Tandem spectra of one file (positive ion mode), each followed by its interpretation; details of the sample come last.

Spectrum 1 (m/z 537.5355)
* (254.2481,0.01)
* (281.2953,0.34) [C18H37N2+]
* (282.2793,1.00) [C18H36NO+]
* (299.3060,0.23) [C18H39N2O+]
* (310.3108,0.01)
* (537.5326,0.11) [C34H69N2O2+ precursor]
ID: [M+H]+ of C34H68N2O2; probably N-[2-(hexadecanoylamino)ethyl]hexadecanamide, CCCCCCCCCCCCCCCC(=O)NCCNC(=O)CCCCCCCCCCCCCCC or a near isomer. RT = 648 s.
Chance of each structure for C34H68N2O2 [M+H]+: N-[2-(hexadecanoylamino)ethyl]hexadecanamide, CCCCCCCCCCCCCCCC(=O)NCCNC(=O)CCCCCCCCCCCCCCC 73%; 2-hexyl-N-[2-(2-hexyldecanoylamino)ethyl]decanamide, CCCCCCCCC(CCCCCC)C(=O)NCCNC(=O)C(CCCCCC)CCCCCCCC 4%; none of these 23%

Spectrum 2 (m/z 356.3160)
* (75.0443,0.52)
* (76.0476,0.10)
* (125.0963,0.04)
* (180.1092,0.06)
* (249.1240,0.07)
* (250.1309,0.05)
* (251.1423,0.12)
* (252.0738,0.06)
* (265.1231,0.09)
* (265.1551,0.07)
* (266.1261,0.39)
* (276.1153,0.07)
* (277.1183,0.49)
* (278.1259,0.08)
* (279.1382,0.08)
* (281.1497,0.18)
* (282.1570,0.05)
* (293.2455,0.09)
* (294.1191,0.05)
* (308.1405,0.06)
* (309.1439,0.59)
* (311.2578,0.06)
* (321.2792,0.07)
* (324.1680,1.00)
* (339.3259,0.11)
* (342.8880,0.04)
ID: Ion formula C21H42NO3+; adduct and structure open. A better scan would help confirm this. Some main peaks are unassigned, so the spectrum may be mixed. RT = 647 s

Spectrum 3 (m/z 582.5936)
* (254.2489,0.01)
* (281.2953,0.35) [C18H37N2+]
* (282.2793,1.00) [C18H36NO+]
* (299.3059,0.25) [C18H39N2O+]
* (310.3108,0.01)
* (537.5356,0.25) [C34H69N2O2+ (loss of C2H7N)]
ID: C36H76N3O2+; most likely C36H72N2O2 as [M+NH4]+. No structure assigned. RT = 646 s.
Chance of each structure for C36H72N2O2 [M+NH4]+: N-[2-(hexadecanoylamino)ethyl]octadecanamide, CCCCCCCCCCCCCCCCCC(=O)NCCNC(=O)CCCCCCCCCCCCCCC 62%; none of these 38%

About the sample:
Source given for the study: environmental samples
MS platform: Q Exactive
Study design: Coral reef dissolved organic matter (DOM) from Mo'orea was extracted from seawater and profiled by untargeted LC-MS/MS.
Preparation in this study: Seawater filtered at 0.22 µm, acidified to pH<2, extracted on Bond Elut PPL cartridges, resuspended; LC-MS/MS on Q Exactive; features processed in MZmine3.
Material: seawater DOM (PPL extract)
Setting: coral reef, Mo'orea
Method: Q Exactive LC-MS/MS, PPL extract
Project: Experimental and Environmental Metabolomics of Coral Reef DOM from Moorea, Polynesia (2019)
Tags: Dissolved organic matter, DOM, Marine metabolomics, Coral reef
